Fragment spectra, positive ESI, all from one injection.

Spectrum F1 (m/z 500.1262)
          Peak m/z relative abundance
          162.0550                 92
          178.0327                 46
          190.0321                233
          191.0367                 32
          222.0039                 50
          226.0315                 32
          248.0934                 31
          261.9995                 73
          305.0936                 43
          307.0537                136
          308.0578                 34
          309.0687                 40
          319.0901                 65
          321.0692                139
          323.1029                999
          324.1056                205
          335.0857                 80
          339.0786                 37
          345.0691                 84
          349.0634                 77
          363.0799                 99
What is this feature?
Likely formula C27H21N3O5S ([M+H]+, ion C27H22N3O5S+). RT = 23.9 min.
Assigned peaks: 363.0799 = C20H15N2O3S+ | 349.0634 = C19H13N2O3S+ | 345.0691 = C20H13N2O2S+ | 335.0857 = C19H15N2O2S+ | 323.1029 = C18H15N2O4+ | 319.0901 = C19H15N2OS+ | 309.0687 = C17H13N2O2S+ | 305.0936 = C18H13N2O3+ | 178.0327 = C9H8NOS+ | 162.0550 = C9H8NO2+

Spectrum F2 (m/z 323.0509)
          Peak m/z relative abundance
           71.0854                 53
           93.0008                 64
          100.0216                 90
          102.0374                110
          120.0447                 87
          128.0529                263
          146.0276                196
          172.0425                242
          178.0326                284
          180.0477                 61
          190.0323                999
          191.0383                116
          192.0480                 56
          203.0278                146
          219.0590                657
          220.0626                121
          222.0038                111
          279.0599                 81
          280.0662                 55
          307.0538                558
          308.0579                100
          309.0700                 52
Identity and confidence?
[M+H]+ of C14H14N2O3S2; a weak lead is CN1C(C(=O)O)CSC1c1csc(-c2ccccc2O)n1 or something close to it. RT = 23.9 min.
Candidates for C14H14N2O3S2 [M+H]+, with the chance of each: CN1C(C(=O)O)CSC1c1csc(-c2ccccc2O)n1 26% | none of these 74%
Assigned peaks: 222.0038 = C10H8NOS2+ | 219.0590 = C11H11N2OS+ | 203.0278 = C10H7N2OS+ | 192.0480 = C10H10NOS+ | 180.0477 = C9H10NOS+ | 178.0326 = C9H8NOS+ | 172.0425 = C7H10NO2S+ | 146.0276 = C5H8NO2S+ | 128.0529 = C6H10NS+ | 120.0447 = C7H6NO+ | 102.0374 = C4H8NS+ | 100.0216 = C4H6NS+ | 93.0008 = C2H5O2S+

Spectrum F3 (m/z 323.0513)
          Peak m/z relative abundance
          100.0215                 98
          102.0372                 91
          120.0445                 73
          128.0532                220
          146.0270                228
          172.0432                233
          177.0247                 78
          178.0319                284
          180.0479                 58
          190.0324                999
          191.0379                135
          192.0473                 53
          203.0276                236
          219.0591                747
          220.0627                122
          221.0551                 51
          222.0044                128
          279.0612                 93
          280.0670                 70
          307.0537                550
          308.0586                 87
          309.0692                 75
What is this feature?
[M+H]+ of C14H14N2O3S2; a weak lead is CN1C(C(=O)O)CSC1c1csc(-c2ccccc2O)n1 or something close to it. RT = 24.0 min.
Candidates for C14H14N2O3S2 [M+H]+, with the chance of each: CN1C(C(=O)O)CSC1c1csc(-c2ccccc2O)n1 26% | none of these 74%
Assigned peaks: 279.0612 = C13H15N2OS2+ loss of CO2 | 222.0044 = C10H8NOS2+ | 219.0591 = C11H11N2OS+ | 203.0276 = C10H7N2OS+ | 192.0473 = C10H10NOS+ | 180.0479 = C9H10NOS+ | 178.0319 = C9H8NOS+ | 172.0432 = C7H10NO2S+ | 146.0270 = C5H8NO2S+ | 128.0532 = C6H10NS+ | 120.0445 = C7H6NO+ | 102.0372 = C4H8NS+ | 100.0215 = C4H6NS+

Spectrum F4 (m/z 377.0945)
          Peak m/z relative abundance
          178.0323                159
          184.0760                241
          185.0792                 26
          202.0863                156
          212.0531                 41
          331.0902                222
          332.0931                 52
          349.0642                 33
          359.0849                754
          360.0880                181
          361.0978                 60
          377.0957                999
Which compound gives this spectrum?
Mass differences fit H2O to 359.0849, CH2O2 to 331.0902. Formula candidates: C15H18N2NaO8+ 0.37. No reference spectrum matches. RT = 24.0 min

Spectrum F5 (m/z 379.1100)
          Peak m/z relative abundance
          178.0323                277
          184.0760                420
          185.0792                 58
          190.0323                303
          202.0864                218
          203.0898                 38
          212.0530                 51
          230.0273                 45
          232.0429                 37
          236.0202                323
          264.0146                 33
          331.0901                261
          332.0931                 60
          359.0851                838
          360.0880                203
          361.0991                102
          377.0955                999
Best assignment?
Formula candidates: C13H23N4O5S2+ 0.62; C15H20N2NaO8+ 0.09. The first would be C13H22N4O5S2 as [M+H]+. If C13H23N4O5S2+: fragment formulas: 361.0991 C13H21N4O4S2+, 331.0901 C12H19N4O3S2+, 236.0202 C11H10NOS2+, 212.0530 C5H14N3O2S2+, 202.0864 C12H12NO2+, 178.0323 C9H8NOS+. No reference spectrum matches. RT = 24.0 min

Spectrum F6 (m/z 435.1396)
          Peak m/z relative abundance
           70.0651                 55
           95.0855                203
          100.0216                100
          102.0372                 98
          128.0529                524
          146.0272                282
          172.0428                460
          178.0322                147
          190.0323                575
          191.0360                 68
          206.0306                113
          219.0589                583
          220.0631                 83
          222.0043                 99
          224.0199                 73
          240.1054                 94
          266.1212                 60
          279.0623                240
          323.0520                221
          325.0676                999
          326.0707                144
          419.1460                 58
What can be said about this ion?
Low-mass fragments fit 95.0855 C7H11+, 70.0651 C4H8N+. Formula candidates: C21H27N2O4S2+ 0.43. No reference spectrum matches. RT = 24.0 min

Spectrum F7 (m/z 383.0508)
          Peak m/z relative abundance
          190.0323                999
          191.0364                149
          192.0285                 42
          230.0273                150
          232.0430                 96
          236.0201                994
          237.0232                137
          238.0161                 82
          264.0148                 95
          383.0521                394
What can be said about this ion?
Likely formula C19H14N2O3S2 ([M+H]+, ion C19H15N2O3S2+). RT = 24.1 min.
Candidates for C19H14N2O3S2 [M+H]+, with the chance of each: O=C1N=C(c2ccccc2O)SC1Cc1csc(-c2ccccc2O)n1 (in silico) 8% | O=C1N=C(c2ccc(O)cc2)SC1Cc1csc(-c2ccc(O)cc2)n1 (in silico) 3% | none of these 89%
Assigned peaks: 383.0521 = C19H15N2O3S2+ precursor | 264.0148 = C12H10NO2S2+ | 236.0201 = C11H10NOS2+ | 232.0430 = C12H10NO2S+ | 230.0273 = C12H8NO2S+

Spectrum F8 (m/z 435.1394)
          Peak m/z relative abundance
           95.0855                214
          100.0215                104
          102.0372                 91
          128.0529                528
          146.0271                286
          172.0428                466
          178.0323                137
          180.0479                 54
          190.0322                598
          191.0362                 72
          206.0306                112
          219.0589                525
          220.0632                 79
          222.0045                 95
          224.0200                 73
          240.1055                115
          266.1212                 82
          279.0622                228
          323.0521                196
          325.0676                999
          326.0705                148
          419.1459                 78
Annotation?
Low-mass fragments fit 95.0855 C7H11+. Formula candidates: C21H27N2O4S2+ 0.18. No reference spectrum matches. RT = 24.1 min

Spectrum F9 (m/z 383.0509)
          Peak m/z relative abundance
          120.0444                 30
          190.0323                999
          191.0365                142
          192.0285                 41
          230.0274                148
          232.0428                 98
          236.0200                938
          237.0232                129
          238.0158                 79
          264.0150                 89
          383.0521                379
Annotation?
Likely formula C19H14N2O3S2 ([M+H]+, ion C19H15N2O3S2+). RT = 24.1 min.
Candidates for C19H14N2O3S2 [M+H]+, with the chance of each: O=C1N=C(c2ccccc2O)SC1Cc1csc(-c2ccccc2O)n1 (in silico) 8% | O=C1N=C(c2ccc(O)cc2)SC1Cc1csc(-c2ccc(O)cc2)n1 (in silico) 3% | none of these 89%
Assigned peaks: 383.0521 = C19H15N2O3S2+ precursor | 264.0150 = C12H10NO2S2+ | 236.0200 = C11H10NOS2+ | 232.0428 = C12H10NO2S+ | 230.0274 = C12H8NO2S+

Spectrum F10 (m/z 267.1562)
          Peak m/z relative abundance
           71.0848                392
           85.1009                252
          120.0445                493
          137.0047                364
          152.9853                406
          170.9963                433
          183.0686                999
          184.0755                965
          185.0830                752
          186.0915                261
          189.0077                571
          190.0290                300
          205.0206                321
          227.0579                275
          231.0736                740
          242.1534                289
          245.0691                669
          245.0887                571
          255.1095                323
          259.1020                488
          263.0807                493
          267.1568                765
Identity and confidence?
Low-mass fragments fit 85.1009 C6H13+. Formula: undetermined. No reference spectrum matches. RT = 24.1 min

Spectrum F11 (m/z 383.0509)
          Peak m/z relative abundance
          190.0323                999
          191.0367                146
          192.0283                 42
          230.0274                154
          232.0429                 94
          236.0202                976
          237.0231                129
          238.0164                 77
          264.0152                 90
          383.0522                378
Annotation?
Likely formula C19H14N2O3S2 ([M+H]+, ion C19H15N2O3S2+). RT = 24.1 min.
Candidates for C19H14N2O3S2 [M+H]+, with the chance of each: O=C1N=C(c2ccccc2O)SC1Cc1csc(-c2ccccc2O)n1 (in silico) 8% | O=C1N=C(c2ccc(O)cc2)SC1Cc1csc(-c2ccc(O)cc2)n1 (in silico) 3% | none of these 89%
Assigned peaks: 383.0522 = C19H15N2O3S2+ precursor | 264.0152 = C12H10NO2S2+ | 236.0202 = C11H10NOS2+ | 232.0429 = C12H10NO2S+ | 230.0274 = C12H8NO2S+

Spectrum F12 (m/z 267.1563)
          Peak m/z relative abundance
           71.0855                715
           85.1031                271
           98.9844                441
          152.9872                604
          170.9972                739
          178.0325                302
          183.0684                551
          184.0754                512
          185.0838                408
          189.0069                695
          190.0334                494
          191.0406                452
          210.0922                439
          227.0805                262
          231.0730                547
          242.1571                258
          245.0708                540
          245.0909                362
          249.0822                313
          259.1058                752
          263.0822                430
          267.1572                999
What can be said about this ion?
Low-mass fragments fit 71.0855 C5H11+. Formula: undetermined. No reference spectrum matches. RT = 24.1 min

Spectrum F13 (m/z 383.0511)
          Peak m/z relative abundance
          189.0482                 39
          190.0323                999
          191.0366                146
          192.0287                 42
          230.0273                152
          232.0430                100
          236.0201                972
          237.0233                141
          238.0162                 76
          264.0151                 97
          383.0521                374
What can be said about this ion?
Likely formula C19H14N2O3S2 ([M+H]+, ion C19H15N2O3S2+). RT = 24.2 min.
Candidates for C19H14N2O3S2 [M+H]+, with the chance of each: O=C1N=C(c2ccccc2O)SC1Cc1csc(-c2ccccc2O)n1 (in silico) 8% | O=C1N=C(c2ccc(O)cc2)SC1Cc1csc(-c2ccc(O)cc2)n1 (in silico) 3% | none of these 89%
Assigned peaks: 383.0521 = C19H15N2O3S2+ precursor | 264.0151 = C12H10NO2S2+ | 236.0201 = C11H10NOS2+ | 232.0430 = C12H10NO2S+ | 230.0273 = C12H8NO2S+

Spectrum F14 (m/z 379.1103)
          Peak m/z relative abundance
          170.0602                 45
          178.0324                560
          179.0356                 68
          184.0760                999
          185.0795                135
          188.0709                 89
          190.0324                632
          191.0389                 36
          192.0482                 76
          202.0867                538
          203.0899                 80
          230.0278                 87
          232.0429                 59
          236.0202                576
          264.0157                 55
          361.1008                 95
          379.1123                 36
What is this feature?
Formula candidates: C13H23N4O5S2+ 0.23. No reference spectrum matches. RT = 24.2 min

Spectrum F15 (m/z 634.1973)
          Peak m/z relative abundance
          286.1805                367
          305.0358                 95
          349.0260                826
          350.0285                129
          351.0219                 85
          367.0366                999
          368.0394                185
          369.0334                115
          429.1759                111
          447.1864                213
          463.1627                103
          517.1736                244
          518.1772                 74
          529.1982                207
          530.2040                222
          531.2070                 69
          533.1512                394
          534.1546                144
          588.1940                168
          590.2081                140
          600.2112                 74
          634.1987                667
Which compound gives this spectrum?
Mass differences fit CO2 to 590.2081, CH2O2 to 588.1940. Formula: undetermined. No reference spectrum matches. RT = 24.3 min

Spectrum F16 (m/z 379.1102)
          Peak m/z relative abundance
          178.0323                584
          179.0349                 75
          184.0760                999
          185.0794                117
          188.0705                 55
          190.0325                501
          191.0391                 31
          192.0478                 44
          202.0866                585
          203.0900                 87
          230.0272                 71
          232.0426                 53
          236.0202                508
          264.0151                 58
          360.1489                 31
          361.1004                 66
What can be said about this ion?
Formula candidates: C13H23N4O5S2+ 0.26. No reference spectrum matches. RT = 24.3 min

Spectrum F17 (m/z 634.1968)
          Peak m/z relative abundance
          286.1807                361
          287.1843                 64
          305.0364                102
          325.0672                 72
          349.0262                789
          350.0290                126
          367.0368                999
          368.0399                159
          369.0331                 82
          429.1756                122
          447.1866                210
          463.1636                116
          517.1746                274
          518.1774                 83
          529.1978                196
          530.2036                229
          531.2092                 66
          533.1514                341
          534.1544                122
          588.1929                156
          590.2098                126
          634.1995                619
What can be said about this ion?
Mass differences fit CO2 to 590.2098, CH2O2 to 588.1929. Formula: undetermined. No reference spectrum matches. RT = 24.3 min

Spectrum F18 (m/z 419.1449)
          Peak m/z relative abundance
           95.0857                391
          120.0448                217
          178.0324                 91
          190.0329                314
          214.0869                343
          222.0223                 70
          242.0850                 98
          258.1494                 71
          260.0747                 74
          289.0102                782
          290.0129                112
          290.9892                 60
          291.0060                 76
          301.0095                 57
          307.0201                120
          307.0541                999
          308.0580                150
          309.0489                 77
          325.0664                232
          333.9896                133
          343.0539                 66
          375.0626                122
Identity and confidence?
Best ion formula, uncertain: C21H27N2O3S2+. This ion alone may not settle the call. RT = 24.3 min.
Assigned peaks: 307.0201 = C13H11N2O3S2+ | 290.9892 = C12H7N2O3S2+ | 289.0102 = C13H9N2O2S2+ | 260.0747 = C14H14NO2S+ | 258.1494 = C16H20NO2+ | 242.0850 = C11H16NO3S+ | 222.0223 = C10H8NO3S+ | 214.0869 = C13H12NO2+ | 178.0324 = C9H8NOS+ | 120.0448 = C7H6NO+ | 95.0857 = C7H11+

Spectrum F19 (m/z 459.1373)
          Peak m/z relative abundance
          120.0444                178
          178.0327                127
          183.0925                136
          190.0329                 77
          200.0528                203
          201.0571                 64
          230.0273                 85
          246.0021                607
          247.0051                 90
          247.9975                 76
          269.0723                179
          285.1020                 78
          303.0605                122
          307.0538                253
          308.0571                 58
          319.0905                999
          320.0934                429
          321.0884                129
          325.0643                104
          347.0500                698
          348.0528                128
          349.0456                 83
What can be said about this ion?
Likely formula C21H28N2O4S2 ([M+Na]+, ion C21H28N2NaO4S2+). This ion alone may not settle the call. RT = 24.3 min.
Assigned peaks: 347.0500 = C14H16N2NaO3S2+ | 325.0643 = C12H18N2NaO3S2+ | 321.0884 = C13H18N2NaO4S+ | 307.0538 = C12H16N2NaO2S2+ | 303.0605 = C13H16N2NaOS2+ | 269.0723 = C13H14N2NaOS+ | 200.0528 = C12H10NS+ | 178.0327 = C9H8NOS+ | 120.0444 = C7H6NO+

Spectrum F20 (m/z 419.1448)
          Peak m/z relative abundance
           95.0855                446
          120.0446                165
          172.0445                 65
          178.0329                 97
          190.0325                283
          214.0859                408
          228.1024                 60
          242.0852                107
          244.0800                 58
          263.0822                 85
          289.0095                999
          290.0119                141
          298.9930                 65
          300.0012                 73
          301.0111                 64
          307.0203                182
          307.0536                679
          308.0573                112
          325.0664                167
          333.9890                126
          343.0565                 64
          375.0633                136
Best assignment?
Best ion formula, uncertain: C21H27N2O3S2+. This ion alone may not settle the call. RT = 24.3 min.
Assigned peaks: 307.0203 = C13H11N2O3S2+ | 289.0095 = C13H9N2O2S2+ | 244.0800 = C14H14NOS+ | 242.0852 = C11H16NO3S+ | 228.1024 = C14H14NO2+ | 214.0859 = C13H12NO2+ | 178.0329 = C9H8NOS+ | 120.0446 = C7H6NO+ | 95.0855 = C7H11+

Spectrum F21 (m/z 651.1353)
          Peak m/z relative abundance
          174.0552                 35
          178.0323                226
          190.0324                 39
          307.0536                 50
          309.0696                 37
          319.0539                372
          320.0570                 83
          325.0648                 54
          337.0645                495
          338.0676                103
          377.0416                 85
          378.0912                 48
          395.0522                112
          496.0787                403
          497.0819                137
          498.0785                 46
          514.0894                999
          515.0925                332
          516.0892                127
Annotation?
[M+H]+ of C34H26N4O6S2; a weak lead is Cn1c(SSc2c(C(=O)Nc3ccccc3C(=O)O)c3ccccc3n2C)c(C(=O)Nc2ccccc2C(=O)O)c2ccccc21 or something close to it. RT = 24.4 min.
Candidates for C34H26N4O6S2 [M+H]+, with the chance of each: Cn1c(SSc2c(C(=O)Nc3ccccc3C(=O)O)c3ccccc3n2C)c(C(=O)Nc2ccccc2C(=O)O)c2ccccc21 14% | none of these 86%
Assigned peaks: 514.0894 = C27H20N3O4S2+ | 496.0787 = C27H18N3O3S2+ | 178.0323 = C9H8NOS+

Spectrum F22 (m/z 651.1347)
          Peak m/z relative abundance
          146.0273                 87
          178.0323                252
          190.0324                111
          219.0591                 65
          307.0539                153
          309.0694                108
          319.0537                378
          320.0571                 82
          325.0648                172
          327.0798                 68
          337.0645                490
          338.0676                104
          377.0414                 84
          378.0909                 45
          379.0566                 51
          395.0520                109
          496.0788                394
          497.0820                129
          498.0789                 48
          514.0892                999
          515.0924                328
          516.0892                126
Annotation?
[M+H]+ of C34H26N4O6S2; a weak lead is Cn1c(SSc2c(C(=O)Nc3ccccc3C(=O)O)c3ccccc3n2C)c(C(=O)Nc2ccccc2C(=O)O)c2ccccc21 or something close to it. RT = 24.4 min.
Candidates for C34H26N4O6S2 [M+H]+, with the chance of each: Cn1c(SSc2c(C(=O)Nc3ccccc3C(=O)O)c3ccccc3n2C)c(C(=O)Nc2ccccc2C(=O)O)c2ccccc21 14% | none of these 86%
Assigned peaks: 514.0892 = C27H20N3O4S2+ | 496.0788 = C27H18N3O3S2+ | 219.0591 = C11H11N2OS+ | 178.0323 = C9H8NOS+ | 146.0273 = C5H8NO2S+

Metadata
Organism: Pseudomonas aeruginosa
MS platform: maXis
Preparation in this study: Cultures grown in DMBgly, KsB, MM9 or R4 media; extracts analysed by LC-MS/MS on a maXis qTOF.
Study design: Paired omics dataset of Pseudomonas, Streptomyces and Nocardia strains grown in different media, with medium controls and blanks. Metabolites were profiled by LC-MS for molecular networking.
This injection: strain: TUEPA; medium: DMBgly
Title: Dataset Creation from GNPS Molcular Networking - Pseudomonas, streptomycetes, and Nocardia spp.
